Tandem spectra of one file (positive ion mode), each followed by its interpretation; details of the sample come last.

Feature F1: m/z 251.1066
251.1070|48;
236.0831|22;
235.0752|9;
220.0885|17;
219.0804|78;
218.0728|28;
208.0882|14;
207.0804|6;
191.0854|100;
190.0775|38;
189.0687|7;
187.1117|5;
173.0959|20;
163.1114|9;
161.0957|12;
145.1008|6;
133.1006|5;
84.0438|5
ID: Likely formula C17H14O2 ([M+H]+, ion C17H15O2+). Confidence 0.74. RT 9.5 min.
Peaks:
- 251.1070 C17H15O2+ precursor
- 236.0831 C16H12O2+•
- 235.0752 C16H11O2+ (CH4 lost)
- 220.0885 C16H12O+•
- 219.0804 C16H11O+ (CH4O lost)
- 218.0728 C16H10O+•
- 208.0882 C15H12O+•
- 207.0804 C15H11O+ (C2H4O lost)
- 191.0854 C15H11+ (C2H4O2 lost)
- 190.0775 C15H10+•
- 189.0687 C15H9+ (C2H6O2 lost)

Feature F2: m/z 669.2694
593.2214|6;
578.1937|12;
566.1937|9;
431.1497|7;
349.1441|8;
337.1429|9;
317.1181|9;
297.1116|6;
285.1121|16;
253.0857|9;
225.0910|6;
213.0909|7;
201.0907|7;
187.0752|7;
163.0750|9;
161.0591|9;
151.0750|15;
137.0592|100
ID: Tentative composition C39H41O10+. Confidence 0.63. RT 9.5 min.
Peaks:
- 337.1429 C21H21O4+
- 297.1116 C18H17O4+
- 285.1121 C17H17O4+
- 253.0857 C16H13O3+
- 225.0910 C15H13O2+
- 213.0909 C14H13O2+
- 201.0907 C13H13O2+
- 187.0752 C12H11O2+
- 163.0750 C10H11O2+
- 161.0591 C10H9O2+
- 151.0750 C9H11O2+
- 137.0592 C8H9O2+

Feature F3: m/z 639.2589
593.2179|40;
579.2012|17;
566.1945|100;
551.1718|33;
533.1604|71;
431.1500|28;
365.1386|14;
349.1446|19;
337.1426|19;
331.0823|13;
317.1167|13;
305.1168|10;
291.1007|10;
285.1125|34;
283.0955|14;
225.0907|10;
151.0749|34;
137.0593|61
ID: By mass alone: 151.0749 C9H11O2+, 137.0593 C8H9O2+. No formula scored well. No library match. RT 9.5 min.

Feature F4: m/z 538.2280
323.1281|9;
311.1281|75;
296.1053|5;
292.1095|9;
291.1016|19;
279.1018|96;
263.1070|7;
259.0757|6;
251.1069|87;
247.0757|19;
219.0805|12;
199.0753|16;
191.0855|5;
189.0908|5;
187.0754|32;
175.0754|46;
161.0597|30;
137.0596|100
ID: [M+NH4]+ of C26H32O11; a weak lead is Dehydrodiconiferyl alcohol 4-O-beta-D-glucopyranoside, COc1cc(C2Oc3c(OC)cc(C=CCO)cc3C2CO)ccc1OC1OC(CO)C(O)C(O)C1O or something close to it. RT 9.5 min.

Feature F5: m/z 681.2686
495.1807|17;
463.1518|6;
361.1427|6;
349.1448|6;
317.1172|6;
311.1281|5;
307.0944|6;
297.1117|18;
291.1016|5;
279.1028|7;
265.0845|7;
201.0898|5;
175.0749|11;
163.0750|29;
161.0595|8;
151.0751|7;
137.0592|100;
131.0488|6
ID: By mass alone: 151.0751 C9H11O2+, 137.0592 C8H9O2+. No formula scored well. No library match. RT 9.5 min.

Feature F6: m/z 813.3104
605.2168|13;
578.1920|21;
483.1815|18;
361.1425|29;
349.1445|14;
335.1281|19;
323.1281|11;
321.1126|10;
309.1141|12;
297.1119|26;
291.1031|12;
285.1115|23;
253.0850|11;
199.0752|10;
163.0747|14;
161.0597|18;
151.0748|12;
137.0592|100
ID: By mass alone: 151.0748 C9H11O2+, 137.0592 C8H9O2+. No formula scored well. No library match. RT 9.5 min.

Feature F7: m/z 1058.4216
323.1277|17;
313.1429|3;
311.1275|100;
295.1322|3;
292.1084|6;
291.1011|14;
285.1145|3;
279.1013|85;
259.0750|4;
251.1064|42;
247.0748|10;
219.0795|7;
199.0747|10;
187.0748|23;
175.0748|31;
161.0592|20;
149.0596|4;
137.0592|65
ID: Tentative composition C52H68NO22+. Confidence 0.69. RT 9.5 min.
Peaks:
- 323.1277 C20H19O4+
- 311.1275 C19H19O4+
- 291.1011 C19H15O3+
- 279.1013 C18H15O3+
- 251.1064 C17H15O2+
- 247.0748 C17H11O2+
- 219.0795 C16H11O+
- 199.0747 C13H11O2+
- 187.0748 C12H11O2+
- 175.0748 C11H11O2+
- 161.0592 C10H9O2+
- 137.0592 C8H9O2+

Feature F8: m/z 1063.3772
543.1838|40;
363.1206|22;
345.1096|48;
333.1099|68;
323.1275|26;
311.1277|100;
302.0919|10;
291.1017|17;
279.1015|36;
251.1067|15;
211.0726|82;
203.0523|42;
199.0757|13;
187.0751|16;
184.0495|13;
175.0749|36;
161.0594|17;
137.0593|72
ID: [2M+Na]+ of C26H32O11; a weak lead is Dehydrodiconiferyl alcohol 4-O-beta-D-glucopyranoside, COc1cc(C2Oc3c(OC)cc(C=CCO)cc3C2CO)ccc1OC1OC(CO)C(O)C(O)C1O or something close to it. Class: 2-arylbenzofuran flavonoids. Another ion of the same compound would help confirm this. Confidence 0.60. RT 9.5 min.
Peaks:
- 363.1206 C22H19O5+
- 345.1096 C20H18NaO4+
- 323.1275 C20H19O4+
- 311.1277 C19H19O4+
- 279.1015 C18H15O3+
- 251.1067 C17H15O2+
- 211.0726 C12H12NaO2+
- 203.0523 C6H12NaO6+
- 199.0757 C13H11O2+
- 187.0751 C12H11O2+
- 184.0495 C10H9NaO2+•
- 175.0749 C11H11O2+
- 161.0594 C10H9O2+
- 137.0593 C8H9O2+

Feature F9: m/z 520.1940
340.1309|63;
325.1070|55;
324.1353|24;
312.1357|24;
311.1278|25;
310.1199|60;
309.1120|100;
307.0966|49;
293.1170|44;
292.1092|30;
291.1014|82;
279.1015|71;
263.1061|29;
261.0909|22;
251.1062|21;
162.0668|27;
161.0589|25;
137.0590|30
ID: Tentative formulas, best first: C27H31NNaO8+ (94% of fragment height). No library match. RT 9.5 min.

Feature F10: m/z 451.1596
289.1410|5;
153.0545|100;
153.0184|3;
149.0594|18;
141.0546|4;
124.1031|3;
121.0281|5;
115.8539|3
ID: Likely formula C22H26O10 ([M+H]+, ion C22H27O10+). Class: Flavonoids. Confidence 0.85. RT 9.5 min.
Peaks:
- 153.0545 C8H9O3+
- 149.0594 C9H9O2+
- 141.0546 C7H9O3+
- 121.0281 C7H5O2+

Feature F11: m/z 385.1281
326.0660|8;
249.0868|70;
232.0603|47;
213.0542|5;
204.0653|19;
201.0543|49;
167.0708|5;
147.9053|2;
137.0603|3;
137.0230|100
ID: Tentative composition C21H21O7+. This scan alone may not settle the call. Confidence 0.79. RT 9.6 min.
Peaks:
- 213.0542 C13H9O3+
- 201.0543 C12H9O3+
- 137.0230 C7H5O3+

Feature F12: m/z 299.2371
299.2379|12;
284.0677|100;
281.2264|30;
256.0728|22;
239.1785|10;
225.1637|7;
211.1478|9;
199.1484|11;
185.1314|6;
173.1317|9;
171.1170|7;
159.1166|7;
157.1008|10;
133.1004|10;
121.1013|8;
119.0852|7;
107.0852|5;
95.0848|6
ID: The ion is C21H31O+. RT 9.6 min.

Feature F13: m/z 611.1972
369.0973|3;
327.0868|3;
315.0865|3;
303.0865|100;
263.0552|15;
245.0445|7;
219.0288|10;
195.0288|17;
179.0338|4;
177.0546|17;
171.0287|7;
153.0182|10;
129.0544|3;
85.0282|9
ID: [M+H]+ of C28H34O15; a weak lead is Hesperidin, COc1ccc(C2CC(=O)c3c(O)cc(OC4OC(COC5OC(C)C(O)C(O)C5O)C(O)C(O)C4O)cc3O2)cc1O or something close to it. RT 9.6 min.

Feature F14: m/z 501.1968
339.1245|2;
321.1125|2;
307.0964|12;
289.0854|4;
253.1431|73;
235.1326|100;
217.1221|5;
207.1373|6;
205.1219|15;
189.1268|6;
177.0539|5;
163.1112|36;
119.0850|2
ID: Likely formula C23H32O12 ([M+H]+, ion C23H33O12+). Confidence 0.85. RT 9.6 min.
Peaks:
- 253.1431 C14H21O4+
- 235.1326 C14H19O3+
- 217.1221 C14H17O2+
- 207.1373 C13H19O2+
- 205.1219 C13H17O2+
- 189.1268 C13H17O+
- 177.0539 C10H9O3+
- 163.1112 C11H15O+

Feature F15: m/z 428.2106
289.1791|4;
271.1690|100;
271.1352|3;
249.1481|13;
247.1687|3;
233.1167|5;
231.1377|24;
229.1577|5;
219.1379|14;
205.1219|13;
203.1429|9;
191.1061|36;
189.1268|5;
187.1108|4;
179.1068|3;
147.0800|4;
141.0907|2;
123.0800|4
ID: Tentative formulas, best first: C21H34NO6S+ (95% of fragment height). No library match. RT 9.6 min.

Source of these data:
Sample origin: Sorghum bicolor
MS platform: Orbitrap Fusion
Preparation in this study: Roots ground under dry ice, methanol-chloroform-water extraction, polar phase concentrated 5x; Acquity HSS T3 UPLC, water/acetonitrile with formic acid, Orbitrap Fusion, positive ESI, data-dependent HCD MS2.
Strain: accession PI29
Material: root
Method: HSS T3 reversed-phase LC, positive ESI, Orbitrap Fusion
Study: Sorghum Root Metabolomics
MassIVE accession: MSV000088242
